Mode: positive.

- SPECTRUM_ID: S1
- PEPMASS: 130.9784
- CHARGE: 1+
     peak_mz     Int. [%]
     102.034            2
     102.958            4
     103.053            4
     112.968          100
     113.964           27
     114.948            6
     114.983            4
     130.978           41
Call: Likely inorganic or metal-containing ion. (p = 0.80). Observed at 10 s. Energy setting: 8.

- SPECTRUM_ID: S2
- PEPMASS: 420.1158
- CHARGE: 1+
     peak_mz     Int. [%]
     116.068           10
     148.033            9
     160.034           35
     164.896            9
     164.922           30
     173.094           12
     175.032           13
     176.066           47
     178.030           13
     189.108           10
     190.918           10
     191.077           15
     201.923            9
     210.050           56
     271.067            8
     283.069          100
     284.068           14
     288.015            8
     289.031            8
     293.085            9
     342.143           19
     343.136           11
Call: No confident formula. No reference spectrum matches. Observed at 87 s. Energy setting: 31.

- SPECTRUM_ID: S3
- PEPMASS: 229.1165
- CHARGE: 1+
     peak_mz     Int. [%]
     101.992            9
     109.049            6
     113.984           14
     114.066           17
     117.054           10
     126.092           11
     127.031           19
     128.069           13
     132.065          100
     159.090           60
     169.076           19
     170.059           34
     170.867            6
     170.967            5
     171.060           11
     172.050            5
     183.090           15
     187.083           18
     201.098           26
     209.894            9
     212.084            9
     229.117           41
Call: Low-mass fragments fit 117.054 C5H9O3+, 109.049 C3H9O4+. No confident formula. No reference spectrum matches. Observed at 94 s. Energy setting: 16.

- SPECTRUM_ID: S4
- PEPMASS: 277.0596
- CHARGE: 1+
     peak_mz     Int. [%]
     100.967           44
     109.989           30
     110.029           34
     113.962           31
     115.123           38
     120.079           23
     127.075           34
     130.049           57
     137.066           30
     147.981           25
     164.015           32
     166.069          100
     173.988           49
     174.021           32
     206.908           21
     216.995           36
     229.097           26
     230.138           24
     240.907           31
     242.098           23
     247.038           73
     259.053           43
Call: Low-mass fragments fit 130.049 C5H8NO3+, 127.075 C7H11O2+. No confident formula. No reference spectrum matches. Observed at 95 s. Energy setting: 19.7.

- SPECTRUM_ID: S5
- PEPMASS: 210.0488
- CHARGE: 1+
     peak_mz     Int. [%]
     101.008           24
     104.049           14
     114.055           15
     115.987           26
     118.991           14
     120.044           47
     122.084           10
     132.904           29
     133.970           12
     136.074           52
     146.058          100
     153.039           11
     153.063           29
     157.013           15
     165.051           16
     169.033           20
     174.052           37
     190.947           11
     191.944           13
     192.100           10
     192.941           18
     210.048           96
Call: Low-mass fragments fit 114.055 C5H8NO2+. No confident formula. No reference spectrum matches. Observed at 100 s. Energy setting: 14.

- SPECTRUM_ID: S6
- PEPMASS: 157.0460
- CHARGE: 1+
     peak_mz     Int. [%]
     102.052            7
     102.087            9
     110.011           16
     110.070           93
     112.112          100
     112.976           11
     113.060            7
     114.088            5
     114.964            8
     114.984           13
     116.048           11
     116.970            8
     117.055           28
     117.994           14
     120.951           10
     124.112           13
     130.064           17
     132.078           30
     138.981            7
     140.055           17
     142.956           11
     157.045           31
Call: No confident formula. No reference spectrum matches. Observed at 105 s. Energy setting: 10.1.

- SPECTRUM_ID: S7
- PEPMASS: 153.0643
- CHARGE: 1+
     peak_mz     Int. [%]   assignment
     108.044            3
     111.064            1
     113.962            1
     135.029            1
     136.038          100 C7H6NO2+ (loss of NH3)
     137.042            6
     138.043            1
     153.065           14 C7H9N2O2+ (precursor)
Call: Likely N1-Methyl-4-pyridone-3-carboxamide, Cn1ccc(=O)c(C(N)=O)c1 (C7H8N2O2, [M+H]+). Likely class: Pyridines and derivatives. (p = 0.79). Observed at 145 s. Energy setting: 10.
Structure candidates for C7H8N2O2 [M+H]+, most likely first: N1-Methyl-4-pyridone-3-carboxamide, Cn1ccc(=O)c(C(N)=O)c1 0.79 | something else 0.21

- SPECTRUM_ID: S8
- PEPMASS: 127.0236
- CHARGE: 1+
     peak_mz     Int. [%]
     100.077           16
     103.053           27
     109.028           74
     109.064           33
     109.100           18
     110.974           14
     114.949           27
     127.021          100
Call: No confident formula. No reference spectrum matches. Observed at 159 s. Energy setting: 7.7.

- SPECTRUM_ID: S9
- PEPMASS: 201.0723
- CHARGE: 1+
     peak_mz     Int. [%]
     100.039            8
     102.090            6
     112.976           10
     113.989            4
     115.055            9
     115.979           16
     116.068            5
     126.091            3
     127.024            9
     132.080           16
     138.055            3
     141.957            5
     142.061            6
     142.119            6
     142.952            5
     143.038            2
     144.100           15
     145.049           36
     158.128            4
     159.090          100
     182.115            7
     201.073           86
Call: No confident formula. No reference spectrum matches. Observed at 163 s. Energy setting: 14.

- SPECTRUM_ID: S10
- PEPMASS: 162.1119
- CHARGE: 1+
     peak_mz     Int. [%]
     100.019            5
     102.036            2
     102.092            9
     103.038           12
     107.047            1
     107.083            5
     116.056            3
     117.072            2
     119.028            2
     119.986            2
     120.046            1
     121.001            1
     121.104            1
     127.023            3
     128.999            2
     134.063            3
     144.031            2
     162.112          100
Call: Precursor loses C3H9N to 103.038. Low-mass fragments fit 103.038 C4H7O3+. No confident formula. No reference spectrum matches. Observed at 184 s. Energy setting: 10.5.

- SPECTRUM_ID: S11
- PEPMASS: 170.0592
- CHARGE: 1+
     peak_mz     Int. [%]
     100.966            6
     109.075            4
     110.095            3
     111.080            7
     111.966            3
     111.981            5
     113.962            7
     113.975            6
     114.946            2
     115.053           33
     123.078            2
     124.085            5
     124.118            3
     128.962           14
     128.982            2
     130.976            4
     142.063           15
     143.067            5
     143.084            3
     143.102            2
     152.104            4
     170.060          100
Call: Best ion formula, uncertain: C11H8NO+. Observed at 210 s. Energy setting: 11.

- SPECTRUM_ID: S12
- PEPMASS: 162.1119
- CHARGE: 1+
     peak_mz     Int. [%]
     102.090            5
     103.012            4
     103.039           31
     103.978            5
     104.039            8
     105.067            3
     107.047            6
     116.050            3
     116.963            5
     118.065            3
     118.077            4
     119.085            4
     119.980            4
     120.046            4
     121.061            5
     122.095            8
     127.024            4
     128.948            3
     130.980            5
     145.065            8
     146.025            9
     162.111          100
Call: Best ion formula, uncertain: C7H16NO3+. The call may need more than this one scan. Observed at 231 s. Energy setting: 10.5.

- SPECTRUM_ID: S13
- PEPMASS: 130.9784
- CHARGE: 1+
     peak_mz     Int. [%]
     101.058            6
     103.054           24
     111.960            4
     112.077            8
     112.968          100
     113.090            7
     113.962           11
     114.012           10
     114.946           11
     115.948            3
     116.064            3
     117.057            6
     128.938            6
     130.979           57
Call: Likely inorganic or metal-containing ion. (p = 0.80). Observed at 243 s. Energy setting: 8.

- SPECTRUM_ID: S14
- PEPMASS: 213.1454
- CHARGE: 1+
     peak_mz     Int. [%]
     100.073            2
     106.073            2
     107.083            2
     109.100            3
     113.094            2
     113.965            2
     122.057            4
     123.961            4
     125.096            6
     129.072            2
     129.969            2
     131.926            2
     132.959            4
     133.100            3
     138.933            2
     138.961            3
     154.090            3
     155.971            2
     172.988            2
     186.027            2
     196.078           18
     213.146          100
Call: No confident formula. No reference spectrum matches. Observed at 268 s. Energy setting: 15.

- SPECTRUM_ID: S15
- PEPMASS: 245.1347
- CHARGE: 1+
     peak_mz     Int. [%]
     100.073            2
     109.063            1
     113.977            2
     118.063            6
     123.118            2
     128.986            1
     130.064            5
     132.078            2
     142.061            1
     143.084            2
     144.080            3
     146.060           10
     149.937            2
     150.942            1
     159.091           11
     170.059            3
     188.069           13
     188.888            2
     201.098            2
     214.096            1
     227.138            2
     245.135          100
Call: Low-mass fragments fit 143.084 C11H11+. No confident formula. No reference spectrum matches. Observed at 268 s. Energy setting: 17.

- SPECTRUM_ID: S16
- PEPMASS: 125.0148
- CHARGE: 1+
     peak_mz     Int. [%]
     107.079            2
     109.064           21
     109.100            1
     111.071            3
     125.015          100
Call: Composition C7H6Cl+; not identified further. Possibly formed in the source. Observed at 284 s. Energy setting: 8.

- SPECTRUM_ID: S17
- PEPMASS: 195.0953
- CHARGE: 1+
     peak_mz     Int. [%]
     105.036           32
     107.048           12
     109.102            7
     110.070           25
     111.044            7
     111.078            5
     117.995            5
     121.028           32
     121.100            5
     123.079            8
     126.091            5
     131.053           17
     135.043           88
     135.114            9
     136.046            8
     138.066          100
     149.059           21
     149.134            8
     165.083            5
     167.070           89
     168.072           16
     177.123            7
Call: No confident formula. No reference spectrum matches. Observed at 285 s. Energy setting: 13.

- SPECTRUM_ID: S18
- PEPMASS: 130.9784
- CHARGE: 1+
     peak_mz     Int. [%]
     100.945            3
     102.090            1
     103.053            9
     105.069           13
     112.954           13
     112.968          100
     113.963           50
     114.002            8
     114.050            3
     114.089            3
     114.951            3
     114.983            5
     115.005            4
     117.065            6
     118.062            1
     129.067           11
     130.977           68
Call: Likely inorganic or metal-containing ion. (p = 0.80). Observed at 285 s. Energy setting: 8.

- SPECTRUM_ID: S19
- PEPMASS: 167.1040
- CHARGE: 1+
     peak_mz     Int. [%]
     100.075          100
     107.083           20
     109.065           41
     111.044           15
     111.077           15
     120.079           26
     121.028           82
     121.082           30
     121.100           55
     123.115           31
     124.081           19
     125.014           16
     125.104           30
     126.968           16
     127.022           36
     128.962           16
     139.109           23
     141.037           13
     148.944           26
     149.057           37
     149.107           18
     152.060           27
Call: Precursor loses CO2 to 123.115. Low-mass fragments fit 121.100 C9H13+, 100.075 C5H10NO+. No confident formula. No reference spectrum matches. The spectrum may be mixed. Observed at 286 s. Energy setting: 10.9.

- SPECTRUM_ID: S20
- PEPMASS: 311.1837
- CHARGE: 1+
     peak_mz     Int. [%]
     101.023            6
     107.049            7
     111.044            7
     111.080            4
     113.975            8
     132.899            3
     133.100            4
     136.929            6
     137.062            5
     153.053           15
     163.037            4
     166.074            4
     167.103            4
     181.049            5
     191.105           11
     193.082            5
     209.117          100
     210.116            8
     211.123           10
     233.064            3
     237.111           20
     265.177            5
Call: Best ion formula, uncertain: C17H27O5+. The call may need more than this one scan. Observed at 301 s. Energy setting: 22.

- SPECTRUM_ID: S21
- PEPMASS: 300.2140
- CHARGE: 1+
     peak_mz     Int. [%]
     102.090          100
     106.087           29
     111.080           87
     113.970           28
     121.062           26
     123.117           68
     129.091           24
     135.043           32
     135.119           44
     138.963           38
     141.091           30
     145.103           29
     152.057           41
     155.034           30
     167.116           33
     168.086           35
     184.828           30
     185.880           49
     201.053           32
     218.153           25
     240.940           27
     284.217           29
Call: Low-mass fragments fit 102.090 C5H12NO+. No confident formula. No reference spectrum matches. Observed at 310 s. Energy setting: 22.

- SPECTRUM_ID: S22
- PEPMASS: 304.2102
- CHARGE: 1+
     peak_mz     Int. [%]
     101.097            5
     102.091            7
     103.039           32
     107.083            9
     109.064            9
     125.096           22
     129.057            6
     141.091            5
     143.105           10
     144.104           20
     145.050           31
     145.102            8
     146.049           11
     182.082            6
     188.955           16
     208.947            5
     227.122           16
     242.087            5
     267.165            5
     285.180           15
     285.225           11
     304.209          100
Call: Low-mass fragments fit 145.050 C7H5N4+, 143.105 C8H15O2+, 103.039 C4H7O3+, 102.091 C5H12NO+. No confident formula. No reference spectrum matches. Observed at 312 s. Energy setting: 22.

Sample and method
Species: Homo sapiens
Acquired on: Agilent 6550 QTOF
Method: RPLC positive mode
Material: follicular fluid
Run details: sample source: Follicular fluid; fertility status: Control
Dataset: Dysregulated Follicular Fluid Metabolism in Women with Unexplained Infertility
